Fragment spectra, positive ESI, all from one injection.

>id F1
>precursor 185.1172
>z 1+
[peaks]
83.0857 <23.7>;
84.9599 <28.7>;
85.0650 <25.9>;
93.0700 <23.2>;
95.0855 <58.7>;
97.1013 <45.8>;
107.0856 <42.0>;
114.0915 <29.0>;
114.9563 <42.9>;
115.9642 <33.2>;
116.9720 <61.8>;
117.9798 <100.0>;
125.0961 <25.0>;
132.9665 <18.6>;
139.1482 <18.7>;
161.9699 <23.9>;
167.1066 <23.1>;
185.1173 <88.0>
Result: The ion is C10H17O3+. Retention 8.5 min.

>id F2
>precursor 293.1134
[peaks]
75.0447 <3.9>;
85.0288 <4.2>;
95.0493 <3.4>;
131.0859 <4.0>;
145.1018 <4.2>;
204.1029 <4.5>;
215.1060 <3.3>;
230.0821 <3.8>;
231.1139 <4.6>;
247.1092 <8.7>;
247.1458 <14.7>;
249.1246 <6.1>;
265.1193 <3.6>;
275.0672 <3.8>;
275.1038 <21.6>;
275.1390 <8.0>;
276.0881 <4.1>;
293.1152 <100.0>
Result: Mass differences fit NH3 to 276.0881, H2O to 275.1038, CO2 to 249.1246, CH2O2 to 247.1092. Small ions: 131.0859 C10H11+, 95.0493 C6H7O+, 85.0288 C4H5O2+. Retention 1.2 min.

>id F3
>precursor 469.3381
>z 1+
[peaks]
85.0648 <4.3> (C5H9O+);
93.0698 <4.4> (C7H9+);
95.0855 <4.5> (C7H11+);
97.0645 <4.3> (C6H9O+);
99.0442 <5.6> (C5H7O2+);
107.0861 <4.4> (C8H11+);
109.0649 <4.3> (C7H9O+);
109.1012 <4.5> (C8H13+);
161.0994 <23.9> (C8H17OS+);
217.1622 <100.0> (C12H25OS+);
235.1132 <4.5>;
235.1728 <30.7> (C12H27O2S+)
Result: Tentative composition C24H53O4S2+. Retention 8.2 min.

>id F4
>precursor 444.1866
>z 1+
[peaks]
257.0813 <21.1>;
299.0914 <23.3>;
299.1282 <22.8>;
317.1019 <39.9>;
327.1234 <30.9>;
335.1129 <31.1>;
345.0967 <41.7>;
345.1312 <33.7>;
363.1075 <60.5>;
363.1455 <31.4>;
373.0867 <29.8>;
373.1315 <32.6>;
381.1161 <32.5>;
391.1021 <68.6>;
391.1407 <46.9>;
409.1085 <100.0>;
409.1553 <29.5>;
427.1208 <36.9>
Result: Likely formula C20H26O10 ([M+NH4]+, ion C20H30NO10+). Retention 3.0 min.

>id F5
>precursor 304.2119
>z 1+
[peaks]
81.0702 <19.3> (C6H9+);
83.0493 <17.1> (C5H7O+);
93.0698 <21.6> (C7H9+);
95.0857 <18.2> (C7H11+);
105.0698 <56.3> (C8H9+);
107.0853 <23.5> (C8H11+);
109.1015 <19.2> (C8H13+);
127.0753 <59.4> (C7H11O2+);
133.0648 <81.5> (C9H9O+);
135.0804 <100.0> (C9H11O+);
150.0916 <19.4> (C9H12NO+);
151.0753 <45.1> (C9H11O2+);
153.0907 <19.3> (C9H13O2+);
170.1176 <31.2> (C9H16NO2+);
197.1324 <95.8>;
223.1127 <16.2>;
269.1751 <19.5> (C15H25O4+ (H2O + NH3 lost));
287.1288 <21.1>
Result: Tentative composition C15H30NO5+. This ion alone may not settle the call. Retention 7.6 min.

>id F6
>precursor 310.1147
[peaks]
161.0459 <9.8> (C7H5N4O+);
178.0724 <100.0> (C7H8N5O+);
179.0564 <7.8> (C7H7N4O2+);
310.1156 <13.0> (C12H16N5O5+ (precursor))
Result: Likely sangivamycin, NC(=O)c1cn(C2OC(CO)C(O)C2O)c2ncnc(N)c12 or a close isomer (C12H15N5O5, [M+H]+). Retention 1.0 min.
Ranked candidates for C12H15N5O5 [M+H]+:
- sangivamycin, NC(=O)c1cn(C2OC(CO)C(O)C2O)c2ncnc(N)c12 30%
- none of these 70%

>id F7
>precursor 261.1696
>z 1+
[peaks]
81.0701 <16.1> (C6H9+);
85.0649 <21.5> (C5H9O+);
95.0492 <7.5> (C6H7O+);
95.0855 <41.0> (C7H11+);
97.0649 <14.4> (C6H9O+);
99.0806 <15.2> (C6H11O+);
113.0598 <14.8> (C6H9O2+);
115.0754 <74.7> (C6H11O2+);
119.0855 <6.2> (C9H11+);
121.1011 <7.3> (C9H13+);
123.0803 <8.8> (C8H11O+);
129.0910 <74.5> (C7H13O2+);
131.0707 <7.0> (C6H11O3+);
145.0860 <32.0> (C7H13O3+);
147.1016 <39.2> (C7H15O3+);
185.1173 <100.0> (C10H17O3+ (C3H8O2 lost));
229.1439 <11.1> (C12H21O4+ (CH4O lost));
243.1378 <8.4>
Result: Likely formula C13H24O5 ([M+H]+, ion C13H25O5+). Retention 6.9 min.
Ranked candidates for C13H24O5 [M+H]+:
- COC1CCC(OC2CCC(O)C(C)O2)C(C)O1 11%
- CC1OC(C)(C)OC1(C)C1OC(C)(C)OC1CO 10%
- CC1OC(OC2CC(O)C(C)OC2C)CCC1O 3%
- none of these 76%

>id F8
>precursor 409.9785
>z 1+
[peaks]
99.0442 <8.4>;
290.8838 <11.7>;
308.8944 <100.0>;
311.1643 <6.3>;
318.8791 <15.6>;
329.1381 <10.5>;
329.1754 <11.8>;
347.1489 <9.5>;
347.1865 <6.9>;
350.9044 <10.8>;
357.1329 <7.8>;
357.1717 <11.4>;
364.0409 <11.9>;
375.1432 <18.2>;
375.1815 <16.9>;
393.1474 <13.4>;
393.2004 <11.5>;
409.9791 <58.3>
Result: Mass differences fit C3H9N to 350.9044. Small ions: 99.0442 C5H7O2+. Retention 6.2 min.

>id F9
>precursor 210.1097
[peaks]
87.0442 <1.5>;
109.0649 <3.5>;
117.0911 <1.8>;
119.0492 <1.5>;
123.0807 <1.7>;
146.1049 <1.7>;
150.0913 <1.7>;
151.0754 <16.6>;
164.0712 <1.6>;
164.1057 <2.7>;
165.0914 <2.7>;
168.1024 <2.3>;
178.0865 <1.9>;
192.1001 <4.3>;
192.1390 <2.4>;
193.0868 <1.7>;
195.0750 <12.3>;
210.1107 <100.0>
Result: Mass differences fit H2O to 192.1001. Small ions: 168.1024 C9H14NO2+, 117.0911 C6H13O2+, 87.0442 C4H7O2+. Retention 4.0 min.

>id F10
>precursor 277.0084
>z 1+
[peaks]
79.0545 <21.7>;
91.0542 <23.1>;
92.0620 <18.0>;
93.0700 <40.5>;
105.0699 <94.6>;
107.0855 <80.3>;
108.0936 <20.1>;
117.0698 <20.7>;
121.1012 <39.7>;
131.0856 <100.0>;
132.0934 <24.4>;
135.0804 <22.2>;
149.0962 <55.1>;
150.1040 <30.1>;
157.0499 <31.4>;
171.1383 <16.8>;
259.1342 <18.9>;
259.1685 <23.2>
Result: Unknown. Retention 8.2 min.

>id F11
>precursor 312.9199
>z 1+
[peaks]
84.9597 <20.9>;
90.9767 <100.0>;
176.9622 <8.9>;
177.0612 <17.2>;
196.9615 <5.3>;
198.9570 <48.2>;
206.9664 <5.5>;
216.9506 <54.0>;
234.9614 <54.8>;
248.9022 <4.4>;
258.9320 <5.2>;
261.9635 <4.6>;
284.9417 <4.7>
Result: Reads as inorganic or metal-containing ion. Retention 0.6 min.

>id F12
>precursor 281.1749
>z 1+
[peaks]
95.0856 <30.5> (C7H11+);
107.0856 <40.0> (C8H11+);
109.0649 <32.7> (C7H9O+);
121.0862 <28.1> (C5H13O3+);
121.1010 <32.0> (C9H13+);
133.1013 <29.8> (C10H13+);
149.0963 <42.8> (C10H13O+);
159.1168 <30.2> (C12H15+);
161.0961 <36.2> (C11H13O+);
179.1066 <72.2> (C11H15O2+);
188.1364 <82.3>;
217.1228 <31.9> (C14H17O2+ (C2H8O2 lost));
217.1588 <100.0> (C15H21O+ (CH2O2 + H2O lost));
235.1690 <56.0> (C15H23O2+ (CH2O2 lost));
245.1537 <64.4> (C16H21O2+ (2 H2O lost));
263.1283 <32.5>;
263.1649 <54.3> (C16H23O3+ (H2O lost));
281.1747 <31.1> (C16H25O4+ (precursor))
Result: Likely formula C16H24O4 ([M+H]+, ion C16H25O4+). Retention 6.4 min.

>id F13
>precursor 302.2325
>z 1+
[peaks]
81.0701 <49.3> (C6H9+);
85.0649 <57.7> (C5H9O+);
93.0699 <51.2> (C7H9+);
95.0491 <52.2> (C6H7O+);
95.0856 <89.9> (C7H11+);
107.0856 <60.3> (C8H11+);
109.1012 <68.6> (C8H13+);
113.0596 <51.9> (C6H9O2+);
119.0855 <46.2> (C9H11+);
121.1011 <61.3> (C9H13+);
159.1169 <56.2> (C12H15+);
175.1483 <65.4> (C13H19+);
210.1852 <61.3> (C13H24NO+ (C3H8O3 lost));
217.1586 <55.3> (C15H21O+ (CH11NO3 lost));
228.1960 <82.2> (C13H26NO2+ (C3H6O2 lost));
235.1693 <70.4> (C15H23O2+ (CH9NO2 lost));
253.1435 <65.8>;
261.1100 <100.0>
Result: The ion is C16H32NO4+. Retention 7.7 min.

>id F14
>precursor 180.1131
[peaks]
87.0441 <4.5>;
91.0545 <4.1> (C7H7+ (C2H7N3O lost));
121.0649 <100.0> (C8H9O+ (CH5N3 lost));
134.0964 <4.3>;
152.0702 <5.0>;
162.0546 <4.8>;
162.0916 <7.0>;
180.1135 <98.7> (C9H14N3O+ (precursor))
Result: Likely formula C9H13N3O ([M+H]+, ion C9H14N3O+). Retention 1.7 min.

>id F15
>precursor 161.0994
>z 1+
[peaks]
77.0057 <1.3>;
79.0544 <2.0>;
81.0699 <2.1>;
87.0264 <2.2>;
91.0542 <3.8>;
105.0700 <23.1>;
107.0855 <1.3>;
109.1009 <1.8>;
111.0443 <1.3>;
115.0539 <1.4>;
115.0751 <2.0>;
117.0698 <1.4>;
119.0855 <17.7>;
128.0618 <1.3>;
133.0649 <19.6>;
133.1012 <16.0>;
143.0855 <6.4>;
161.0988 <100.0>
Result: No annotation. Retention 8.2 min.

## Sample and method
Source given for the study: environmental samples
MS platform: Q Exactive
Study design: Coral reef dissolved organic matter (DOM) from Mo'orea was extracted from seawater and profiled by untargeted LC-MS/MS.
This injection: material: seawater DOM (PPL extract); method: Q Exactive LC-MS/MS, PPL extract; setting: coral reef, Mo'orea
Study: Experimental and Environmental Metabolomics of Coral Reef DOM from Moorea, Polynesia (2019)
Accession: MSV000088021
